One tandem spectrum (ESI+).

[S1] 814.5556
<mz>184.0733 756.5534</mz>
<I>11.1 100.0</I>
Probably PS 36:0, C42H82NO10P, as [M+Na]+. This ion alone may not settle the call. tR 5.7 min.

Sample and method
Source: Mus musculus
Material: plasma
Treatment: high-fat diet
Strain: C57BL/6
Time: 16 weeks of age
Data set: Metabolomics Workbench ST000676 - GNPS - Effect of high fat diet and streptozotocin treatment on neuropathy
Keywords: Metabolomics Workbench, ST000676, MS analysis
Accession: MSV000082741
